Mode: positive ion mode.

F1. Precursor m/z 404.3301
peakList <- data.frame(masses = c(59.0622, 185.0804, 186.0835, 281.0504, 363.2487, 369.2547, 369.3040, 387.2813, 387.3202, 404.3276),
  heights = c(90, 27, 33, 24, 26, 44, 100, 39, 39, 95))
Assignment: No formula scored well. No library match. Retention time: 13.9 min.

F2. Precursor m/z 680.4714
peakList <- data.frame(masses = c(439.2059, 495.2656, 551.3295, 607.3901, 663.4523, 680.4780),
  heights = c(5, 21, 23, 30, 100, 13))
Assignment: Candidate ion formulas, none certain: C35H70NO9S+ (score 0.09, explains 88%). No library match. Retention time: 12.3 min.

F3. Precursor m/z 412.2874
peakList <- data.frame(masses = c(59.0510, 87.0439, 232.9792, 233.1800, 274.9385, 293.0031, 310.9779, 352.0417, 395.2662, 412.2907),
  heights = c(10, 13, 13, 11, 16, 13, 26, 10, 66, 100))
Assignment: Small ions: 87.0439 C4H7O2+. No formula scored well. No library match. Retention time: 18.3 min.

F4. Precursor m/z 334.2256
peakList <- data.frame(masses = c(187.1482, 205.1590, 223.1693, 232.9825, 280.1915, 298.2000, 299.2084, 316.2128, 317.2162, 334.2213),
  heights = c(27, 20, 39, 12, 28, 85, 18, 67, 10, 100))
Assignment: No formula scored well. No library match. Retention time: 14.6 min.

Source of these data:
Organism or sample type: Homo sapiens
Study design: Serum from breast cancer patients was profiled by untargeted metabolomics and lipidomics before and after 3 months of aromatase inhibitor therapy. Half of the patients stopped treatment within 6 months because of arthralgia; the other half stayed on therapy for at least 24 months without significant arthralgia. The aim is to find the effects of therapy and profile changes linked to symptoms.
Sample: clinical group: stopped therapy within 6 months due to arthralgia; treatment: before aromatase inhibitor therapy; material: serum; time: baseline; method: positive mode
Study: Metabolomics Workbench ST000695 - GNPS - Pilot metabolomics study of aromatase inhibitor associated arthralgias
Keywords: Metabolomics Workbench, ST000695, MS analysis
